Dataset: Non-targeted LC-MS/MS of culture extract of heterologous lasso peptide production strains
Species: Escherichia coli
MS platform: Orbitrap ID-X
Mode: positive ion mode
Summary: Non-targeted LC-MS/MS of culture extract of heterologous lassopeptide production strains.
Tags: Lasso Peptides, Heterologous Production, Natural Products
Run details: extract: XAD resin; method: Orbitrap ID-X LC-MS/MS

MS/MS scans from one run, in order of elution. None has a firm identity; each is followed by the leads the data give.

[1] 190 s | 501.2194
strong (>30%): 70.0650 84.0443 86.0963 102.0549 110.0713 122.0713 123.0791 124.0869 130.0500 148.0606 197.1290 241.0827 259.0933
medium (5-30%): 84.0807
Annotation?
Ion C21H33N4O10+, likely [M+H]+ of C21H32N4O10; structure open. Confidence 0.85.
Peaks: 70.0650 = C4H8N+; 84.0443 = C4H6NO+; 84.0807 = C5H10N+; 86.0963 = C5H12N+; 102.0549 = C4H8NO2+; 110.0713 = C5H8N3+; 122.0713 = C6H8N3+; 123.0791 = C6H9N3+•; 124.0869 = C6H10N3+; 130.0500 = C5H8NO3+; 148.0606 = C5H10NO4+; 197.1290 = C10H17N2O2+; 241.0827 = C10H13N2O5+; 259.0933 = C10H15N2O6+
Structure candidates for C21H32N4O10 [M+H]+, most likely first: CC(C)CC(NC(=O)C1CCC(=O)N1)C(=O)NC(CCC(=O)O)C(=O)NC(CCC(=O)O)C(=O)O (in silico) 0.13; CCC(C)C(NC(=O)C1CCC(=O)N1)C(=O)NC(CCC(=O)O)C(=O)NC(CCC(=O)O)C(=O)O (in silico) 0.05; not listed 0.82

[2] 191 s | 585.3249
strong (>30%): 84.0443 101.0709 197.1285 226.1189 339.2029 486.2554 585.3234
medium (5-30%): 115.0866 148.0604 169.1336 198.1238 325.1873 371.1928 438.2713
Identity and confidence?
Tentatively CC(C)CC(NC(=O)C(CCC(N)=O)NC(=O)C1CCCN1C(=O)C(N)C(C)C)C(=O)NC(CCC(=O)O)C(=O)O or a related isomer (C26H44N6O9, [M+H]+). Likely class: Polypeptides. Confidence 0.52.
Peaks: 84.0443 = C4H6NO+; 101.0709 = C4H9N2O+; 115.0866 = C5H11N2O+; 148.0604 = C5H10NO4+; 169.1336 = C9H17N2O+; 197.1285 = C10H17N2O2+; 198.1238 = C9H16N3O2+; 226.1189 = C10H16N3O3+; 371.1928 = C16H27N4O6+; 486.2554 = C21H36N5O8+; 585.3234 = C26H45N6O9+ (precursor)
Structure candidates for C26H44N6O9 [M+H]+, most likely first: CC(C)CC(NC(=O)C(CCC(N)=O)NC(=O)C1CCCN1C(=O)C(N)C(C)C)C(=O)NC(CCC(=O)O)C(=O)O 0.22; CCC(C)C(NC(=O)C(CCC(N)=O)NC(=O)C1CCCN1C(=O)C(N)C(C)C)C(=O)NC(CCC(=O)O)C(=O)O (in silico) 0.04; not listed 0.74

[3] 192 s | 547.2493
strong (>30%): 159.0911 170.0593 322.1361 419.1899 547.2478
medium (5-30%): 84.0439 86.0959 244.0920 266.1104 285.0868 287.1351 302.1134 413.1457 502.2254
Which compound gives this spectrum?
Neutral losses: CH3NO to 502.2254. Fragments with one fitting formula: 159.0911 C10H11N2+, 86.0959 C5H12N+, 84.0439 C4H6NO+. Possible markers: 159.0911 (tryptophan immonium), 86.0959 (leucine or isoleucine immonium), 84.0439 (glutamate or glutamine fragment). Formula candidates: C28H39N2O7S+, score 0.11.

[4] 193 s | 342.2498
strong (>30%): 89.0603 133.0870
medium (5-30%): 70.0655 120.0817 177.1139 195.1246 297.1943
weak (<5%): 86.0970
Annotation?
Ion C15H36NO7+, likely [M+NH4]+ of C15H32O7; structure open. This scan alone may not settle the call. Confidence 0.73.
Peaks: 89.0603 = C4H9O2+
Structure candidates for C15H32O7 [M+NH4]+, most likely first: CC(C)OCCOCCOCCOCCOCCOCCO 0.10; CCCOCCOCCOCCOCCOCCOCCO 0.03; not listed 0.87

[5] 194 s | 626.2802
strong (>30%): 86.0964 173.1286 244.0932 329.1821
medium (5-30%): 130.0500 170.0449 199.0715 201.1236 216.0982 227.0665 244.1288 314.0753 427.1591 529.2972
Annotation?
Tentatively beta-casochemotide-1, CC(C)C(NC(=O)C1CCCN1C(=O)C(N)Cc1ccc(O)cc1)C(=O)NC(CCC(=O)O)C(=O)N1CCCC1C(=O)O or a related isomer (C29H41N5O9, [M+Na]+). Likely class: Polypeptides. This scan alone may not settle the call. Confidence 0.59.
Peaks: 86.0964 = C5H12N+; 130.0500 = C5H8NO3+; 170.0449 = C7H8NO4+; 173.1286 = C8H17N2O2+; 199.0715 = C8H11N2O4+; 201.1236 = C9H17N2O3+; 216.0982 = C8H14N3O4+; 227.0665 = C9H11N2O5+; 244.0932 = C9H14N3O5+; 244.1288 = C10H18N3O4+; 314.0753 = C13H13N3NaO5+; 427.1591 = C19H24N4NaO6+
Structure candidates for C29H41N5O9 [M+Na]+, most likely first: beta-casochemotide-1, CC(C)C(NC(=O)C1CCCN1C(=O)C(N)Cc1ccc(O)cc1)C(=O)NC(CCC(=O)O)C(=O)N1CCCC1C(=O)O 0.59; not listed 0.41

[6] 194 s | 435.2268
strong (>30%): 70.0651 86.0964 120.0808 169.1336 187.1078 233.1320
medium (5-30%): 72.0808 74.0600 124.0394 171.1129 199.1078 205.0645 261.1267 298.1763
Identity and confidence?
Tentative composition C18H35N4O6S+. This ion alone may not settle the call. Confidence 0.65.
Peaks: 70.0651 = C4H8N+; 72.0808 = C4H10N+; 74.0600 = C3H8NO+; 86.0964 = C5H12N+; 120.0808 = C8H10N+; 124.0394 = C6H6NO2+; 169.1336 = C9H17N2O+; 171.1129 = C8H15N2O2+; 187.1078 = C8H15N2O3+; 199.1078 = C9H15N2O3+; 261.1267 = C11H21N2O3S+; 298.1763 = C14H24N3O4+

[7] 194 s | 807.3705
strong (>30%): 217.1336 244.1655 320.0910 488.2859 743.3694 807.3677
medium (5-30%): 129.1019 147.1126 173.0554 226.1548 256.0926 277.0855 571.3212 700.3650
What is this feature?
Fragments with one fitting formula: 173.0554 C6H9N2O4+, 147.1126 C6H15N2O2+.

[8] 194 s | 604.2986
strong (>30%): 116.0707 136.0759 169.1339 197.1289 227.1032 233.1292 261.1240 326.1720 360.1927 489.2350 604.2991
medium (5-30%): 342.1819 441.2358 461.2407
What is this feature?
Likely beta-casochemotide-1, CC(C)C(NC(=O)C1CCCN1C(=O)C(N)Cc1ccc(O)cc1)C(=O)NC(CCC(=O)O)C(=O)N1CCCC1C(=O)O or a close isomer (C29H41N5O9, [M+H]+). Likely class: Polypeptides. Confidence 0.79.
Peaks: 116.0707 = C5H10NO2+; 136.0759 = C8H10NO+; 169.1339 = C9H17N2O+; 197.1289 = C10H17N2O2+; 227.1032 = C10H15N2O4+; 233.1292 = C13H17N2O2+; 261.1240 = C14H17N2O3+; 326.1720 = C15H24N3O5+; 342.1819 = C19H24N3O3+; 360.1927 = C19H26N3O4+; 461.2407 = C23H33N4O6+; 489.2350 = C24H33N4O7+; 604.2991 = C29H42N5O9+ (precursor)
Structure candidates for C29H41N5O9 [M+H]+, most likely first: beta-casochemotide-1, CC(C)C(NC(=O)C1CCCN1C(=O)C(N)Cc1ccc(O)cc1)C(=O)NC(CCC(=O)O)C(=O)N1CCCC1C(=O)O 0.79; not listed 0.21

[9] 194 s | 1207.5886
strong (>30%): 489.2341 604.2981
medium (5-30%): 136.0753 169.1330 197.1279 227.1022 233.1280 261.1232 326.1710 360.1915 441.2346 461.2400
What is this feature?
Ion formula C58H83N10O18+; adduct and structure open. Confidence 0.96.
Peaks: 136.0753 = C8H10NO+; 169.1330 = C9H17N2O+; 197.1279 = C10H17N2O2+; 227.1022 = C10H15N2O4+; 233.1280 = C13H17N2O2+; 261.1232 = C14H17N2O3+; 360.1915 = C19H26N3O4+

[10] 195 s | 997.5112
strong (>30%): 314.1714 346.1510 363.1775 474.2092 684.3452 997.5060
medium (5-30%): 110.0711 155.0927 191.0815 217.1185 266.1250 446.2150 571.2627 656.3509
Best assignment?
Ion C46H69N12O13+, likely [M+H]+ of C46H68N12O13; structure open. Confidence 0.72.
Peaks: 110.0711 = C5H8N3+; 155.0927 = C6H11N4O+; 191.0815 = C10H11N2O2+; 217.1185 = C9H17N2O4+; 266.1250 = C11H16N5O3+; 997.5060 = C46H69N12O13+ (precursor)
Structure candidates for C46H68N12O13 [M+H]+, most likely first: CC(C)CC(NC(=O)C1CCCN1C(=O)C(CCC(N)=O)NC(=O)C(Cc1cnc[nH]1)NC(=O)C1CCCN1C(=O)C1CCC(=O)N1)C(=O)N1CCCC1C(=O)N1CCCC1C(=O)NC(C(=O)O)C(C)O (in silico) 0.08; CCC(C)C(NC(=O)C1CCCN1C(=O)C(CCC(N)=O)NC(=O)C(Cc1cnc[nH]1)NC(=O)C1CCCN1C(=O)C1CCC(=O)N1)C(=O)N1CCCC1C(=O)N1CCCC1C(=O)NC(C(=O)O)C(C)O (in silico) 0.03; not listed 0.89

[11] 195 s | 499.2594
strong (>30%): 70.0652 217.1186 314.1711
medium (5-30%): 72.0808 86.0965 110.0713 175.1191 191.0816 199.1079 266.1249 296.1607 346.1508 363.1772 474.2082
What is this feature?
Fragments with one fitting formula: 110.0713 C5H8N3+, 86.0965 C5H12N+, 72.0808 C4H10N+, 70.0652 C4H8N+. Possible markers: 70.0652 (proline immonium).

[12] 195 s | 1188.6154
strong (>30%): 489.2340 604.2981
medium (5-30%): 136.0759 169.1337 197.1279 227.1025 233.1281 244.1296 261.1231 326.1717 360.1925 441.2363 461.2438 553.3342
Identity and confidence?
Fragments with one fitting formula: 169.1337 C9H17N2O+, 136.0759 C8H10NO+.

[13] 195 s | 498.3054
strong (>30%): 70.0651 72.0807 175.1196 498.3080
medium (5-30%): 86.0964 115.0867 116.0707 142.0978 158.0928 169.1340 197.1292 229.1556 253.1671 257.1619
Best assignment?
Fragments with one fitting formula: 169.1340 C9H17N2O+, 116.0707 C5H10NO2+, 115.0867 C5H11N2O+, 86.0964 C5H12N+, 72.0807 C4H10N+, 70.0651 C4H8N+. Possible markers: 86.0964 (leucine or isoleucine immonium), 70.0651 (proline immonium). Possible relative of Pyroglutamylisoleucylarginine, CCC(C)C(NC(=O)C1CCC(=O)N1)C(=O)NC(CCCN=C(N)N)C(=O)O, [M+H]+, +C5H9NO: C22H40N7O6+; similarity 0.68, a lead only.

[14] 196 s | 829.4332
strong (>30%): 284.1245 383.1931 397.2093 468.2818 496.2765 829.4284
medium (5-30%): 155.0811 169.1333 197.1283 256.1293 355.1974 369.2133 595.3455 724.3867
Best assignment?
Tentative composition C36H61N8O14+. Confidence 0.64.
Peaks: 155.0811 = C7H11N2O2+; 169.1333 = C9H17N2O+; 197.1283 = C10H17N2O2+; 256.1293 = C11H18N3O4+; 724.3867 = C33H54N7O11+; 829.4284 = C36H61N8O14+ (precursor)

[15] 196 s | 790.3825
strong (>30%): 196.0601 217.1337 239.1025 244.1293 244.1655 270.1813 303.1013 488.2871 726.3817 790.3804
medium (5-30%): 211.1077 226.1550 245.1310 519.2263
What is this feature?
Tentative composition C37H56N7O10S+. Confidence 0.59.
Peaks: 196.0601 = C9H10NO4+; 211.1077 = C10H15N2O3+; 217.1337 = C13H17N2O+; 226.1550 = C11H20N3O2+; 239.1025 = C11H15N2O4+; 244.1293 = C10H18N3O4+; 244.1655 = C11H22N3O3+; 245.1310 = C11H21N2O2S+; 270.1813 = C13H24N3O3+; 726.3817 = C36H52N7O9+; 790.3804 = C37H56N7O10S+ (precursor)

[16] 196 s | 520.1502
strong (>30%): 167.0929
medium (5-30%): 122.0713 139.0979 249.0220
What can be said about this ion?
Fragments with one fitting formula: 167.0929 C7H11N4O+, 139.0979 C6H11N4+, 122.0713 C6H8N3+. Formula candidates: C22H26N5O8S+, score 0.11.

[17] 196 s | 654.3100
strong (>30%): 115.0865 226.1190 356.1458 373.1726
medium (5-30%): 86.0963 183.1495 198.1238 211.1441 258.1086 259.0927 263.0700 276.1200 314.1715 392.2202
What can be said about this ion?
Ion C28H44N7O11+, likely [M+H]+ of C28H43N7O11; structure open. Likely class: Polypeptides. Confidence 0.83.
Peaks: 86.0963 = C5H12N+; 115.0865 = C5H11N2O+; 183.1495 = C10H19N2O+; 198.1238 = C9H16N3O2+; 211.1441 = C11H19N2O2+; 226.1190 = C10H16N3O3+; 258.1086 = C10H16N3O5+; 263.0700 = C17H11O3+; 373.1726 = C15H25N4O7+

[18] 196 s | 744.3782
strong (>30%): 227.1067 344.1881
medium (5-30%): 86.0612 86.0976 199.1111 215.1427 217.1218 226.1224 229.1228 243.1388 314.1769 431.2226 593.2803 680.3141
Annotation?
Tentative composition C32H54N7O13+. Confidence 0.56.
Peaks: 199.1111 = C14H15O+; 215.1427 = C15H19O+; 217.1218 = C14H17O2+; 226.1224 = C15H16NO+; 227.1067 = C15H15O2+; 229.1228 = C15H17O2+; 243.1388 = C16H19O2+; 314.1769 = C8H24N7O6+; 431.2226 = C16H35N2O11+; 680.3141 = C31H46N5O12+

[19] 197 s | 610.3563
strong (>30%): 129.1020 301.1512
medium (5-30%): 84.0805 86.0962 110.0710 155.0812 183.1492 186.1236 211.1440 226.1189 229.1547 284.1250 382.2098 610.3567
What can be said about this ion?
Ion C28H48N7O8+, likely [M+H]+ of C28H47N7O8; structure open. This scan alone may not settle the call. Confidence 0.72.
Peaks: 84.0805 = C5H10N+; 86.0962 = C5H12N+; 110.0710 = C5H8N3+; 129.1020 = C6H13N2O+; 155.0812 = C7H11N2O2+; 183.1492 = C10H19N2O+; 186.1236 = C8H16N3O2+; 211.1440 = C11H19N2O2+; 226.1189 = C10H16N3O3+; 229.1547 = C11H21N2O3+; 301.1512 = C12H21N4O5+; 610.3567 = C28H48N7O8+ (precursor)

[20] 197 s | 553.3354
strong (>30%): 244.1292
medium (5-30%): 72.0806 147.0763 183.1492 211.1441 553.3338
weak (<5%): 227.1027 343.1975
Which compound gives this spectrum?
Tentatively CC(C)CC(N)C(=O)N1CCCC1C(=O)NC(C(=O)N1CCCC1C(=O)NC(CCC(N)=O)C(=O)O)C(C)C or a related isomer (C26H44N6O7, [M+H]+). Confidence 0.52.
Peaks: 72.0806 = C4H10N+; 147.0763 = C5H11N2O3+; 183.1492 = C10H19N2O+; 211.1441 = C11H19N2O2+; 227.1027 = C10H15N2O4+; 244.1292 = C10H18N3O4+; 343.1975 = C15H27N4O5+; 553.3338 = C26H45N6O7+ (precursor)
Structure candidates for C26H44N6O7 [M+H]+, most likely first: CC(C)CC(N)C(=O)N1CCCC1C(=O)NC(C(=O)N1CCCC1C(=O)NC(CCC(N)=O)C(=O)O)C(C)C 0.43; not listed 0.57

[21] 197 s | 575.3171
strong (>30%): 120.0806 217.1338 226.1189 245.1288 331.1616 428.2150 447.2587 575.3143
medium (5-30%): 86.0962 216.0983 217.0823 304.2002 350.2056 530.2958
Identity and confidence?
Ion C26H44N6NaO7+, likely [M+Na]+ of C26H44N6O7; structure open. This scan alone may not settle the call. Confidence 0.72.
Peaks: 86.0962 = C5H12N+; 120.0806 = C8H10N+; 216.0983 = C8H14N3O4+; 217.1338 = C13H17N2O+; 226.1189 = C10H16N3O3+; 245.1288 = C14H17N2O2+; 304.2002 = C15H27N3NaO2+; 350.2056 = C16H29N3NaO4+; 530.2958 = C25H41N5NaO6+; 575.3143 = C26H44N6NaO7+ (precursor)
Structure candidates for C26H44N6O7 [M+Na]+, most likely first: CC(C)CC(N)C(=O)N1CCCC1C(=O)NC(C(=O)N1CCCC1C(=O)NC(CCC(N)=O)C(=O)O)C(C)C 0.15; not listed 0.85

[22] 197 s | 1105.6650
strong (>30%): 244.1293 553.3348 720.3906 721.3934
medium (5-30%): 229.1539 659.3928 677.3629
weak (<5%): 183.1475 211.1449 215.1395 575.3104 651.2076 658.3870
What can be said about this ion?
Ion formula C52H89N12O14+; adduct and structure open. This scan alone may not settle the call. Confidence 0.93.
Peaks: 211.1449 = C11H19N2O2+; 215.1395 = C10H19N2O3+; 229.1539 = C11H21N2O3+; 244.1293 = C10H18N3O4+; 651.2076 = C19H31N12O14+
Structure candidates for C26H44N6O7 [2M+H]+, most likely first: CC(C)CC(N)C(=O)N1CCCC1C(=O)NC(C(=O)N1CCCC1C(=O)NC(CCC(N)=O)C(=O)O)C(C)C 0.29; CCC(C)C(N)C(=O)N1CCCC1C(=O)NC(C(=O)N1CCCC1C(=O)NC(CCC(N)=O)C(=O)O)C(C)C (in silico) 0.05; not listed 0.66

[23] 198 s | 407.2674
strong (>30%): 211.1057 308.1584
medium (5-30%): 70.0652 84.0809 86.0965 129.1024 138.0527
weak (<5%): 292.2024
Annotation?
Tentative composition C21H35N4O4+. This scan alone may not settle the call.

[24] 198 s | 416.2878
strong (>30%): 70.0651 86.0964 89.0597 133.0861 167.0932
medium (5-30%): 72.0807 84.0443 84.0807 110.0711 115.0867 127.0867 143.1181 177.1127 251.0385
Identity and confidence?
Tentative composition C18H42NO9+. Likely class: Organooxygen compounds. This scan alone may not settle the call. Confidence 0.77.
Peaks: 89.0597 = C4H9O2+; 167.0932 = C9H13NO2+•; 177.1127 = C8H17O4+

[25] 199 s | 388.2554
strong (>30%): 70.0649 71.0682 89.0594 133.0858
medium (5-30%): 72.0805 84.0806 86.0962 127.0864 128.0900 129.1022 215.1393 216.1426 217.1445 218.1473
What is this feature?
Ion formula C16H38NO9+; adduct and structure open. Likely class: Organooxygen compounds. This scan alone may not settle the call. Confidence 0.98.
Peaks: 89.0594 = C4H9O2+

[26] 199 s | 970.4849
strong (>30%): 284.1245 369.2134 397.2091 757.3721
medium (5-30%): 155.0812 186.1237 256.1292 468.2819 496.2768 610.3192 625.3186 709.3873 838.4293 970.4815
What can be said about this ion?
Tentative composition C46H68N9O14+. This ion alone may not settle the call. Confidence 0.57.
Peaks: 155.0812 = C7H11N2O2+; 186.1237 = C8H16N3O2+; 256.1292 = C11H18N3O4+; 838.4293 = C37H60N9O13+; 970.4815 = C46H68N9O14+ (precursor)

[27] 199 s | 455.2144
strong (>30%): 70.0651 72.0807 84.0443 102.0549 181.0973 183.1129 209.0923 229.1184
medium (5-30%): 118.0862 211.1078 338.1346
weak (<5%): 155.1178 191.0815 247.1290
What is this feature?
Ion C20H31N4O8+, likely [M+H]+ of C20H30N4O8; structure open. Likely class: Polypeptides. Confidence 0.87.
Peaks: 70.0651 = C4H8N+; 72.0807 = C4H10N+; 84.0443 = C4H6NO+; 102.0549 = C4H8NO2+; 118.0862 = C5H12NO2+; 155.1178 = C8H15N2O+; 181.0973 = C9H13N2O2+; 183.1129 = C9H15N2O2+; 191.0815 = C10H11N2O2+; 209.0923 = C10H13N2O3+; 211.1078 = C10H15N2O3+; 229.1184 = C10H17N2O4+; 247.1290 = C10H19N2O5+; 338.1346 = C15H20N3O6+
Structure candidates for C20H32N4O9 [M+H-H2O]+, most likely first: CC(C)C(NC(=O)C(CCC(=O)O)NC(=O)C1CCCN1C(=O)C(N)CCC(=O)O)C(=O)O (in silico) 0.10; not listed 0.90

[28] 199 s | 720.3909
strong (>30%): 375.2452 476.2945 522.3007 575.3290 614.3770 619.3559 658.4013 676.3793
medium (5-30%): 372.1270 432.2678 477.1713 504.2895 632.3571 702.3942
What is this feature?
Ion C32H55N7NaO10+, likely [M+Na]+ of C32H55N7O10; structure open. This scan alone may not settle the call. Confidence 0.81.
Peaks: 614.3770 = C29H52N5O9+; 632.3571 = C25H51N7NaO10+; 676.3793 = C31H53N6NaO9+•

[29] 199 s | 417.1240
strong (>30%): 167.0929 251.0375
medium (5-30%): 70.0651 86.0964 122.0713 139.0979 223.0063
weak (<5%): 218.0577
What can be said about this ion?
Formula candidates: C19H21N4O5S+, score 0.59. The first would be C19H20N4O5S as [M+H]+. If C19H21N4O5S+: peaks explained: 223.0063 C10H7O4S+, 167.0929 C7H11N4O+, 139.0979 C6H11N4+, 122.0713 C6H8N3+, 86.0964 C5H12N+, 70.0651 C4H8N+.
